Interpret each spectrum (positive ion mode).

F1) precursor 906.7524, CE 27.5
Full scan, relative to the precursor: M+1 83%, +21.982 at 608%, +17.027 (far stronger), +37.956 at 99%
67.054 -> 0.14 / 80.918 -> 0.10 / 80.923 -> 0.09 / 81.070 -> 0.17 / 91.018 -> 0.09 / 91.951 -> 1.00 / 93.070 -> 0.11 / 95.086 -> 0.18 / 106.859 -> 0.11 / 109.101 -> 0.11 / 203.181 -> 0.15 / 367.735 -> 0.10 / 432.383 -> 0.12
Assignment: Best ion formula, uncertain: C58H100NO6+. Some main peaks are unassigned, so the spectrum may be mixed. tR 1188 s.

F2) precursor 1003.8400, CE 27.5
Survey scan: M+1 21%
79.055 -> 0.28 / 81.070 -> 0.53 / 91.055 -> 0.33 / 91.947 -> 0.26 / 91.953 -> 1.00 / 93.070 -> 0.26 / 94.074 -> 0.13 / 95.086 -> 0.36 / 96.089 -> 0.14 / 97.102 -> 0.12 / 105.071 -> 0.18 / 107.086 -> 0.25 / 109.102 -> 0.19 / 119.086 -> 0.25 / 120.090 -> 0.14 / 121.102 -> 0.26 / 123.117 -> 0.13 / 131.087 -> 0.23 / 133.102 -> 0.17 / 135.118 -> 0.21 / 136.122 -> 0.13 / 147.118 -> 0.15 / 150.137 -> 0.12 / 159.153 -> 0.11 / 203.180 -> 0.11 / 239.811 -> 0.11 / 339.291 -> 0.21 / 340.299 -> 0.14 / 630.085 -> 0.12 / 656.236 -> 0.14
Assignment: Best ion formula, uncertain: C64H111N2O6+. Another ion of the same compound would help confirm this. Confidence 0.59. tR 1235 s.
Annotated peaks: 79.055 C6H7+; 81.070 C6H9+; 91.055 C7H7+; 93.070 C7H9+; 95.086 C7H11+; 97.102 C7H13+; 105.071 C8H9+; 107.086 C8H11+; 109.102 C8H13+; 119.086 C9H11+; 121.102 C9H13+; 123.117 C9H15+; 131.087 C10H11+; 133.102 C10H13+; 135.118 C10H15+; 147.118 C11H15+; 203.180 C15H23+; 339.291 C21H39O3+

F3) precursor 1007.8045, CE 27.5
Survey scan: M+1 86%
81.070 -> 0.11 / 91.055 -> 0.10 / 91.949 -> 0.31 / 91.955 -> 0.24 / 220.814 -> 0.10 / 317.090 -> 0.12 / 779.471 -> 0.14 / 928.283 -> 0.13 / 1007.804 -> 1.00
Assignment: Best ion formula, uncertain: C65H108NaO6+. Another ion of the same compound would help confirm this. tR 1257 s.

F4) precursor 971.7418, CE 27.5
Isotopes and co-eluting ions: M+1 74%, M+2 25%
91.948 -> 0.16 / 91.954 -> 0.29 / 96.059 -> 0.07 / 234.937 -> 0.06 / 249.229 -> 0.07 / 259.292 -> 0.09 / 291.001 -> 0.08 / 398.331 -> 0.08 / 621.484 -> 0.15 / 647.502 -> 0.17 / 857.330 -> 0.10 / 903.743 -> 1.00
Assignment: Best ion formula, uncertain: C61H104KO6+. tR 1235 s.

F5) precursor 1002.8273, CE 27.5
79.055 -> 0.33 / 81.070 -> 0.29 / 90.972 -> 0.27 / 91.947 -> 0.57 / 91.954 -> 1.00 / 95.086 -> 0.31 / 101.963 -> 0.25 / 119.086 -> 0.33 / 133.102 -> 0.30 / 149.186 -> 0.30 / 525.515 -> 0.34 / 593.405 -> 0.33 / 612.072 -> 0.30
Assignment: By mass alone: 133.102 C10H13+, 119.086 C9H11+, 95.086 C7H11+, 81.070 C6H9+, 79.055 C6H7+. tR 1210 s.

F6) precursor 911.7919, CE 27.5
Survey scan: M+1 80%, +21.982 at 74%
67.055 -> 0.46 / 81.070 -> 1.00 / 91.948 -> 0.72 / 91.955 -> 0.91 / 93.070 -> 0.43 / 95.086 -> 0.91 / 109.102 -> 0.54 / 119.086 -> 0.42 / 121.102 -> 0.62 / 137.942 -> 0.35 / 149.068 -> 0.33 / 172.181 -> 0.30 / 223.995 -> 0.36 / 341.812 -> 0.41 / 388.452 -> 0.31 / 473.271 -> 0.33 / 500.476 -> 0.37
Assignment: Best ion formula, uncertain: C58H104NO6+. The selected precursor is its M+1 isotope peak. Confidence 0.82. tR 1212 s.

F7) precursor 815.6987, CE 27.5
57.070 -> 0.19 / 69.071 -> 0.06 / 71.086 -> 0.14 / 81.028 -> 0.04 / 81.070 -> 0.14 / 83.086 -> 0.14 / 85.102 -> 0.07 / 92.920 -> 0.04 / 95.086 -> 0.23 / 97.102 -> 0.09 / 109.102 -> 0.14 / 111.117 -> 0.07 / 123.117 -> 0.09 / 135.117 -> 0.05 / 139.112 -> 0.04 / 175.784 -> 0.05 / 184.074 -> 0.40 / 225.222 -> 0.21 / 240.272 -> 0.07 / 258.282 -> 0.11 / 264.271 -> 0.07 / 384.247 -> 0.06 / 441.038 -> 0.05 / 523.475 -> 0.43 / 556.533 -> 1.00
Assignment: By mass alone: 135.117 C10H15+, 123.117 C9H15+, 111.117 C8H15+, 109.102 C8H13+, 97.102 C7H13+, 95.086 C7H11+, 85.102 C6H13+, 83.086 C6H11+, 81.070 C6H9+, 71.086 C5H11+, 69.071 C5H9+, 57.070 C4H9+. The spectrum may be mixed. tR 1230 s.

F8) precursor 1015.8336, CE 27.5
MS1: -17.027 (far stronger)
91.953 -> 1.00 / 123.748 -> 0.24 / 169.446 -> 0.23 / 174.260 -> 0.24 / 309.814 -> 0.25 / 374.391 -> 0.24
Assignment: Best ion formula, uncertain: C65H111N2O6+. Another ion of the same compound would help confirm this. Some main peaks are unassigned, so the spectrum may be mixed. tR 1220 s.

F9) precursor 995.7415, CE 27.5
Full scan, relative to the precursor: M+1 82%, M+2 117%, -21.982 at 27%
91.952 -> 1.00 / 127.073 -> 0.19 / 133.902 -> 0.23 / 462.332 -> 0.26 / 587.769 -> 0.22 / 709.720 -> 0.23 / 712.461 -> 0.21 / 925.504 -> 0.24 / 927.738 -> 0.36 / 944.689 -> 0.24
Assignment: Best ion formula, uncertain: C63H104KO6+. Another ion of the same compound would help confirm this. Some main peaks are unassigned, so the spectrum may be mixed. tR 1233 s.

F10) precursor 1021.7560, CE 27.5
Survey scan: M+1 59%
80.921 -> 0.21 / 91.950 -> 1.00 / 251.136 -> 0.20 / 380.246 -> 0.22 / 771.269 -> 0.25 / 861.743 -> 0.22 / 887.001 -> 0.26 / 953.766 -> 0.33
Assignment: Best ion formula, uncertain: C65H106KO6+. Another ion of the same compound would help confirm this. Some main peaks are unassigned, so the spectrum may be mixed. tR 1235 s.

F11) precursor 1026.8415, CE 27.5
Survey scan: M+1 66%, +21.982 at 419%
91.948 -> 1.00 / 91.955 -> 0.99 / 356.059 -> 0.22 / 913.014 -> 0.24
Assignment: Best ion formula, uncertain: C67H110NO6+. The selected precursor is its M+2 isotope peak. tR 1207 s.

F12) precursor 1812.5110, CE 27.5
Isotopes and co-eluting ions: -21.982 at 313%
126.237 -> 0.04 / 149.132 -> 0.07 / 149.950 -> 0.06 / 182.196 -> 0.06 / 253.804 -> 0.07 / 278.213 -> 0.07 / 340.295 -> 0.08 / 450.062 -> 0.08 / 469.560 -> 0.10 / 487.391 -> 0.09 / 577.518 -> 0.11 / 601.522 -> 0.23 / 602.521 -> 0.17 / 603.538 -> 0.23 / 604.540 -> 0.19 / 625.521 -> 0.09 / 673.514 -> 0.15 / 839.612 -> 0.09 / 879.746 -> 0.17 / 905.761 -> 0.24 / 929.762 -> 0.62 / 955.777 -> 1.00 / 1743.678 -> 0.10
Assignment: Best ion formula, uncertain: C116H204NaO12+. Another ion of the same compound would help confirm this. Some main peaks are unassigned, so the spectrum may be mixed. tR 1252 s.

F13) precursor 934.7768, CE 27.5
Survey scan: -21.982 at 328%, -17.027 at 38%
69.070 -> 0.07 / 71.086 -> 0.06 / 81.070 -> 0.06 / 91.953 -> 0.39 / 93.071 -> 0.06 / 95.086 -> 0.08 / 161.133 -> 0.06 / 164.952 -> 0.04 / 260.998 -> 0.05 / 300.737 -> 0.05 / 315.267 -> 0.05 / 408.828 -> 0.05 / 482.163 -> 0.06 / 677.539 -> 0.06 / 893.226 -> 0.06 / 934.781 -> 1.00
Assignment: Best ion formula, uncertain: C58H105NNaO6+. Another ion of the same compound would help confirm this. tR 1255 s.

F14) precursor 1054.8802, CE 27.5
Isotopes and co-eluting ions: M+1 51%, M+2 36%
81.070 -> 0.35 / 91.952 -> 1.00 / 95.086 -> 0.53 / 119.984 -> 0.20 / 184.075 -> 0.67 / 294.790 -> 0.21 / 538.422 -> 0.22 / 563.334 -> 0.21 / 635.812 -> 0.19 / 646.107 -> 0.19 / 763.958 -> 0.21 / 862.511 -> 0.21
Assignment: By mass alone: 95.086 C7H11+, 81.070 C6H9+. tR 1260 s.

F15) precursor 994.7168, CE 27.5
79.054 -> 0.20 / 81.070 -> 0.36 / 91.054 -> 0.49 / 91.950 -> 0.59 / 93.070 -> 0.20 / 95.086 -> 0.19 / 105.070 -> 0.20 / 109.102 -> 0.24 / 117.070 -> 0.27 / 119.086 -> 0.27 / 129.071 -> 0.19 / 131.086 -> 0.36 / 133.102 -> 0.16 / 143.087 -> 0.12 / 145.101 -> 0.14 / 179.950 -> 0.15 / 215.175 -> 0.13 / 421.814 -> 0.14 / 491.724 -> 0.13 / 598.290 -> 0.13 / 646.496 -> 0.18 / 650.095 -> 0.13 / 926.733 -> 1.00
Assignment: By mass alone: 145.101 C11H13+, 143.087 C11H11+, 133.102 C10H13+, 131.086 C10H11+, 129.071 C10H9+, 119.086 C9H11+, 117.070 C9H9+, 109.102 C8H13+, 105.070 C8H9+, 95.086 C7H11+, 93.070 C7H9+, 91.054 C7H7+, 81.070 C6H9+. The spectrum may be mixed. tR 1187 s.

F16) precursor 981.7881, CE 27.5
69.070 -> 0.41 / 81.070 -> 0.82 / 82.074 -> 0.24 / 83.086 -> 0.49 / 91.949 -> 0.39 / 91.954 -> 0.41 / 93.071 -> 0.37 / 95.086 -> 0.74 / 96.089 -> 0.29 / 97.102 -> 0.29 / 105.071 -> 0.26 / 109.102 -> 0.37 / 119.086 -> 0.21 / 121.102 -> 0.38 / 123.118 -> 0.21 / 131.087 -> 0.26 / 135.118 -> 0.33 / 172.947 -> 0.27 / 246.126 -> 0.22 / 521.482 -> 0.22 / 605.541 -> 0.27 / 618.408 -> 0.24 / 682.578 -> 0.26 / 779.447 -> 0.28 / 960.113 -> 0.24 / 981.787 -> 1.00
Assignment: Best ion formula, uncertain: C63H106NaO6+. The spectrum may be mixed. tR 1260 s.
Annotated peaks: 69.070 C5H9+; 81.070 C6H9+; 83.086 C6H11+; 93.071 C7H9+; 95.086 C7H11+; 97.102 C7H13+; 105.071 C8H9+; 109.102 C8H13+; 119.086 C9H11+; 121.102 C9H13+; 123.118 C9H15+; 131.087 C10H11+; 135.118 C10H15+; 981.787 C63H106NaO6+ (precursor)

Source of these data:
Sample origin: Mus musculus
Mass spectrometer: Thermo Q Exactive Orbitrap
Medium: high-fat diet
Treatment: vehicle
Material: blood plasma
Sample: sample source: Plasma; chromatography: Reversed phase; Thermo Acclaim C30 (150 x 2.1mm,3um); diet: HFD
Project: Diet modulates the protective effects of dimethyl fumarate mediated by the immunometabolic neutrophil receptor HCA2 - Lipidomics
